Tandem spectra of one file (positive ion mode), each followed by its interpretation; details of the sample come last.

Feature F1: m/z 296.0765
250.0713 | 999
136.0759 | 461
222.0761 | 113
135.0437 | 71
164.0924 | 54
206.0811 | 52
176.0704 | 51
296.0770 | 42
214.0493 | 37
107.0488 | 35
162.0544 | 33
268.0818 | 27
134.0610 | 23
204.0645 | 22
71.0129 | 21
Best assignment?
Likely formula C13H13NO7 ([M+H]+, ion C13H14NO7+). This scan alone may not settle the call. Estimated probability 0.78. Retention 2.7 min.
Candidates for C13H13NO7 [M+H]+, with the chance of each: O=C(O)C(Cc1ccc(O)cc1)NC(=O)C1OC1C(=O)O 10%; not listed 90%
Peak assignments: 135.0437 = C8H7O2+; 136.0759 = C8H10NO+; 176.0704 = C10H10NO2+; 206.0811 = C11H12NO3+ loss of C2H2O4; 222.0761 = C11H12NO4+ loss of C2H2O3; 250.0713 = C12H12NO5+ loss of CH2O2; 296.0770 = C13H14NO7+ precursor

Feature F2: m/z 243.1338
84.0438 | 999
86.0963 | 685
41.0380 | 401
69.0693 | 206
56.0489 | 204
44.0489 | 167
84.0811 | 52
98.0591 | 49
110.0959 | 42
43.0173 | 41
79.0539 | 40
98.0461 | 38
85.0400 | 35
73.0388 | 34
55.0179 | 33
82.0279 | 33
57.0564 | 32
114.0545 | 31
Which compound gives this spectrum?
Likely formula C11H18N2O4 ([M+H]+, ion C11H19N2O4+). Class: Carboxylic acids and derivatives. Estimated probability 0.71. Retention 3.3 min.
Candidates, with the chance of each: Pyroglutamylleucine, CC(C)CC(NC(=O)C1CCC(=O)N1)C(=O)O as [M+H]+ 16%; CC(C)CC1NC(=O)C(CCC(=O)O)NC1=O as [M+H]+ 4%; Glu-Leu, CC(C)CC(NC(=O)C(N)CCC(=O)O)C(=O)O as [M+H-H2O]+ 3%; not listed 77%
Peak assignments: 41.0380 = C3H5+; 43.0173 = C2H3O+; 44.0489 = C2H6N+; 56.0489 = C3H6N+; 69.0693 = C5H9+; 79.0539 = C6H7+; 84.0438 = C4H6NO+; 84.0811 = C5H10N+; 86.0963 = C5H12N+; 98.0591 = C5H8NO+; 110.0959 = C7H12N+

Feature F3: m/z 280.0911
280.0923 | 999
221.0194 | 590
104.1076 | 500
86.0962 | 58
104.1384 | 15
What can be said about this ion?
Composition C8H20NNaO6P+; not identified further. This scan alone may not settle the call. Retention 1.5 min.

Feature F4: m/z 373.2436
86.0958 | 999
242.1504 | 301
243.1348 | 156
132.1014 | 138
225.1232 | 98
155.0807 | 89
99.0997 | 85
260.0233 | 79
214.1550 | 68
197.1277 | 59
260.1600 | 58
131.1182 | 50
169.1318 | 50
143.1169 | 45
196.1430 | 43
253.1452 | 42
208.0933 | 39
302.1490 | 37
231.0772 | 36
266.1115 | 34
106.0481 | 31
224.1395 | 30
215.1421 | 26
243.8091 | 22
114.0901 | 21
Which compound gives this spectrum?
Tentatively Gln-Leu-Ile, CCC(C)C(NC(=O)C(CC(C)C)NC(=O)C(N)CCC(N)=O)C(=O)O or a related isomer (C17H32N4O5, [M+H]+). Estimated probability 0.51. Retention 3.9 min.
Peak assignments: 86.0958 = C5H12N+; 131.1182 = C6H15N2O+; 132.1014 = C6H14NO2+; 143.1169 = C7H15N2O+; 155.0807 = C7H11N2O2+; 196.1430 = C10H18N3O+; 197.1277 = C10H17N2O2+; 214.1550 = C10H20N3O2+; 225.1232 = C11H17N2O3+; 243.1348 = C14H17N3O+•; 260.1600 = C11H22N3O4+

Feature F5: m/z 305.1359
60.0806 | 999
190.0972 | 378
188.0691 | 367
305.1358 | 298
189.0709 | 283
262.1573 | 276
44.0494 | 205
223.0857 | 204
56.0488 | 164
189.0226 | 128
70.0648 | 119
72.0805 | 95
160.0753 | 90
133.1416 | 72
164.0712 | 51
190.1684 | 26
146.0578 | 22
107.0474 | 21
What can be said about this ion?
By mass alone: 72.0805 C4H10N+, 70.0648 C4H8N+, 60.0806 C3H10N+, 56.0488 C3H6N+, 44.0494 C2H6N+. Retention 3.7 min.

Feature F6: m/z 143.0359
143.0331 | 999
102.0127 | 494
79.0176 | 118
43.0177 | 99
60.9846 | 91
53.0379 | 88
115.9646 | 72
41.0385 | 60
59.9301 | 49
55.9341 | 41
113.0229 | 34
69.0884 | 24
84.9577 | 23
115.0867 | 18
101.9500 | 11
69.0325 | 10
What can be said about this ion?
By mass alone: 53.0379 C4H5+, 41.0385 C3H5+. Retention 3.2 min.

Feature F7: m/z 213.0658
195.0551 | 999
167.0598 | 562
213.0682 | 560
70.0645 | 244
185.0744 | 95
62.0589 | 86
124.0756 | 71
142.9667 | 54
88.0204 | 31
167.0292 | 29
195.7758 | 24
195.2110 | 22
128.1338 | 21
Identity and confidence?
Mass differences fit H2O to 195.0551, CH2O2 to 167.0598. Tentative formulas, best first: C12H9N2O2+, score 0.97. The first would be C12H8N2O2 as [M+H]+. If C12H9N2O2+: fragment formulas: 195.0551 C12H7N2O+, 167.0598 C11H7N2+. Retention 3.7 min.

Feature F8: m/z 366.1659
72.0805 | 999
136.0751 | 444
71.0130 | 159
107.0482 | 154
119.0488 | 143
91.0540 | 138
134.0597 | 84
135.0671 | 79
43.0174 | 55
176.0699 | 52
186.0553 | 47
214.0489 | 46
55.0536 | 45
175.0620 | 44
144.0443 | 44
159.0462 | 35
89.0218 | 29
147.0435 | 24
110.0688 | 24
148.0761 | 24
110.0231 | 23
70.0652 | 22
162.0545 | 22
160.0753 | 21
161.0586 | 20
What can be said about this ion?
Likely formula C17H23N3O6 ([M+H]+, ion C17H24N3O6+). Estimated probability 0.88. Retention 2.1 min.
Candidates for C17H23N3O6 [M+H]+, with the chance of each: Cathestatin B, NCCCCNC(=O)C(Cc1ccc(O)cc1)NC(=O)C1OC1C(=O)O 49%; not listed 51%
Peak assignments: 43.0174 = C2H3O+; 55.0536 = C4H7+; 71.0130 = C3H3O2+; 72.0805 = C4H10N+; 91.0540 = C7H7+; 107.0482 = C7H7O+; 119.0488 = C8H7O+; 134.0597 = C8H8NO+; 136.0751 = C8H10NO+; 144.0443 = C9H6NO+; 176.0699 = C10H10NO2+; 186.0553 = C11H8NO2+

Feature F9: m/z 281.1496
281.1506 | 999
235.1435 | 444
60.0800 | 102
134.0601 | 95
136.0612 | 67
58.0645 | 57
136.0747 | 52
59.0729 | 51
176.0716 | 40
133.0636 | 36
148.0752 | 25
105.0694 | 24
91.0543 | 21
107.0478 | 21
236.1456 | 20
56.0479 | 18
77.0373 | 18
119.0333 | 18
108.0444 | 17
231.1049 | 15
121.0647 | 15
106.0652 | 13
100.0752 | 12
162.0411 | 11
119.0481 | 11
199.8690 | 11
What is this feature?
Ion formula probably C14H21N2O4+. Estimated probability 0.90. Retention 2.3 min.
Candidates for C14H20N2O4 [M+H]+, with the chance of each: CCC(C)C(N=Cc1c(CO)cnc(C)c1O)C(=O)O 16%; Val-Tyr, CC(C)C(N)C(=O)NC(Cc1ccc(O)cc1)C(=O)O 3%; not listed 81%
Peak assignments: 58.0645 = C3H8N+; 60.0800 = C3H10N+; 91.0543 = C7H7+; 105.0694 = C8H9+; 133.0636 = C9H9O+; 134.0601 = C8H8NO+; 136.0747 = C8H10NO+; 148.0752 = C9H10NO+; 235.1435 = C13H19N2O2+ loss of CH2O2; 281.1506 = C14H21N2O4+ precursor

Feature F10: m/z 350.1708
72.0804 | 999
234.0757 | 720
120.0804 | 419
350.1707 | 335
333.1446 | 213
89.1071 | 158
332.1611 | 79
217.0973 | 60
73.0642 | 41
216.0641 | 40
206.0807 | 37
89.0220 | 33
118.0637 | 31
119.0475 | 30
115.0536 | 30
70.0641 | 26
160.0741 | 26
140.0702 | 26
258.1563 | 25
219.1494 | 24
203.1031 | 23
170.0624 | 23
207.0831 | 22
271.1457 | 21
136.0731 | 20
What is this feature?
[M+H]+ of C17H23N3O5, probably Cathestatin A, NCCCCNC(=O)C(Cc1ccccc1)NC(=O)C1OC1C(=O)O. Estimated probability 0.72. Retention 3.1 min.
Candidates for C17H23N3O5 [M+H]+, with the chance of each: Cathestatin A, NCCCCNC(=O)C(Cc1ccccc1)NC(=O)C1OC1C(=O)O 72%; not listed 28%
Peak assignments: 72.0804 = C4H10N+ (*CCCCN); 73.0642 = C4H9O+; 89.1071 = C4H13N2+ (*NCCCCN); 120.0804 = C8H10N+ phenylalanine immonium; 217.0973 = C12H13N2O2+; 234.0757 = C12H12NO4+ (*C(Cc1ccccc1)NC(=O)C1OC1C(=O)O); 332.1611 = C17H22N3O4+ loss of H2O; 333.1446 = C17H21N2O5+ loss of NH3; 350.1707 = C17H24N3O5+ precursor

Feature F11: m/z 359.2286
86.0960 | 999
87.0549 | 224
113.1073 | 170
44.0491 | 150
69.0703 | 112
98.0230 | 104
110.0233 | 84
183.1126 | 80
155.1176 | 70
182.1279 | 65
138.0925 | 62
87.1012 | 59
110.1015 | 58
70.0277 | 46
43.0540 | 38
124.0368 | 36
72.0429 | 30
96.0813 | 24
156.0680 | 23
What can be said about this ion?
Ion formula probably C16H31N4O5+. Estimated probability 0.58. Retention 4.0 min.
Candidates for C16H30N4O5 [M+H]+, with the chance of each: Leu-Asn-Leu, CC(C)CC(N)C(=O)NC(CC(N)=O)C(=O)NC(CC(C)C)C(=O)O 14%; Ile-Asn-Leu, CCC(C)C(N)C(=O)NC(CC(N)=O)C(=O)NC(CC(C)C)C(=O)O 7%; Ile-Leu-Asn, CCC(C)C(N)C(=O)NC(CC(C)C)C(=O)NC(CC(N)=O)C(=O)O 6%; Ile-Asn-Ile, CCC(C)C(N)C(=O)NC(CC(N)=O)C(=O)NC(C(=O)O)C(C)CC 6%; Leu-Asn-Ile, CCC(C)C(NC(=O)C(CC(N)=O)NC(=O)C(N)CC(C)C)C(=O)O 5%; not listed 62%
Peak assignments: 44.0491 = C2H6N+; 69.0703 = C5H9+; 86.0960 = C5H12N+; 87.0549 = C3H7N2O+; 98.0230 = C4H4NO2+; 110.0233 = C5H4NO2+; 113.1073 = C6H13N2+; 155.1176 = C8H15N2O+; 182.1279 = C9H16N3O+; 183.1126 = C9H15N2O2+

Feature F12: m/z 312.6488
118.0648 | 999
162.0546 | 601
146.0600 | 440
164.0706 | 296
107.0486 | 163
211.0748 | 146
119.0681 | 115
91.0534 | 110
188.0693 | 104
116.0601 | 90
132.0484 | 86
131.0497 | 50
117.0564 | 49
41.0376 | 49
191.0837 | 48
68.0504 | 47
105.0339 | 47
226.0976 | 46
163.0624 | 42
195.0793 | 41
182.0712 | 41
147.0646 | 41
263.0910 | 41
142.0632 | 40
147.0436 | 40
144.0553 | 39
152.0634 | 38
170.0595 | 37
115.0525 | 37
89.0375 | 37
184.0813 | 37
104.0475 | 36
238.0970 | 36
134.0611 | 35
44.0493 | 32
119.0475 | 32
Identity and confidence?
By mass alone: 91.0534 C7H7+. Retention 2.8 min.

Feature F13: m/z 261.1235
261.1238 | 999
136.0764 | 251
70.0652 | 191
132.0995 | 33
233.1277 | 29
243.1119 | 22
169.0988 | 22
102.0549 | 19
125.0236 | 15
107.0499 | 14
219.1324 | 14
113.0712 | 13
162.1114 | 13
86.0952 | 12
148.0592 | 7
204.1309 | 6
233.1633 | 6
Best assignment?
Composition C14H17N2O3+; not identified further. This scan alone may not settle the call. Retention 3.4 min.

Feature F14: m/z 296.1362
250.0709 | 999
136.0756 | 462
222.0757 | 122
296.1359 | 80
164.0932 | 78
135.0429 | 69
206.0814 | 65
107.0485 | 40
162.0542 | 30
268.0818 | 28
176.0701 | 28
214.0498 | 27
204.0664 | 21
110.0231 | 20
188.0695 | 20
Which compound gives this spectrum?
Ion formula probably C12H18N5O4+. This scan alone may not settle the call. Retention 2.7 min.

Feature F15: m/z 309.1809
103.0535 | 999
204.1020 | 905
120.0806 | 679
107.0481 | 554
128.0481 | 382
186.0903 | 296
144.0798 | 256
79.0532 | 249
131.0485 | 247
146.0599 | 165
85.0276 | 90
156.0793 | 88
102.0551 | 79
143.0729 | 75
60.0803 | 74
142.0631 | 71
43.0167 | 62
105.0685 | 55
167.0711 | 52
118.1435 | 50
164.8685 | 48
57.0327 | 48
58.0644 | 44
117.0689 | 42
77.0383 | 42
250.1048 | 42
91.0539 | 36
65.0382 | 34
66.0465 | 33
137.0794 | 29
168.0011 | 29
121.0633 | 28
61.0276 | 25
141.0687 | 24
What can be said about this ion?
Ion formula probably C16H25N2O4+. Estimated probability 0.90. Retention 3.3 min.
Candidates for C16H25N2O4 [M]+, with the chance of each: C[N+](C)(C)CC(O)CC(=O)NC(Cc1ccccc1)C(=O)O (in silico) 22%; not listed 78%
Peak assignments: 57.0327 = C3H5O+; 58.0644 = C3H8N+; 60.0803 = C3H10N+; 77.0383 = C6H5+; 79.0532 = C6H7+; 85.0276 = C4H5O2+; 102.0551 = C4H8NO2+; 103.0535 = C8H7+; 107.0481 = C7H7O+; 117.0689 = C9H9+; 120.0806 = C8H10N+; 131.0485 = C9H7O+; 144.0798 = C10H10N+; 146.0599 = C9H8NO+; 204.1020 = C12H14NO2+

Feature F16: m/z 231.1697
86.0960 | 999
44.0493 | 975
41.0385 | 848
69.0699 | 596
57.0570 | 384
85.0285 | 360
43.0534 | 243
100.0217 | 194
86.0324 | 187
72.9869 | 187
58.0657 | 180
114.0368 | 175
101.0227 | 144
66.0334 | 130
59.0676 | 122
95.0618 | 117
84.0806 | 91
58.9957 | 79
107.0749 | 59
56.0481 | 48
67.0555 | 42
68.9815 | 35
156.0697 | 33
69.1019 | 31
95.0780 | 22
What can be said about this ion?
Likely formula C11H22N2O3 ([M+H]+, ion C11H23N2O3+). Class: Carboxylic acids and derivatives. Estimated probability 0.94. Retention 2.5 min.
Candidates for C11H22N2O3 [M+H]+, with the chance of each: H-Ile-Val-OH, CCC(C)C(N)C(=O)NC(C(=O)O)C(C)C 30%; not listed 70%
Peak assignments: 41.0385 = C3H5+; 43.0534 = C3H7+; 44.0493 = C2H6N+; 58.0657 = C3H8N+; 66.0334 = C4H4N+; 69.0699 = C5H9+; 84.0806 = C5H10N+; 85.0285 = C4H5O2+; 86.0960 = C5H12N+; 101.0227 = C4H5O3+

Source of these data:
Sample origin: Aspergillus section Flavi
Instrument: Agilent Quadrupole Time-of-Flight LC/MS
Preparation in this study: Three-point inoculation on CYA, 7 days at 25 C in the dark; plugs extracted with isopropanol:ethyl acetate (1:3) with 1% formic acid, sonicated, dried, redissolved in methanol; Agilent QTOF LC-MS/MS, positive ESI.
Time: 7 days
Extract: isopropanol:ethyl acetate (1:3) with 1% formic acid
Medium: Czapek yeast agar (CYA)
Material: agar culture plugs
Dataset: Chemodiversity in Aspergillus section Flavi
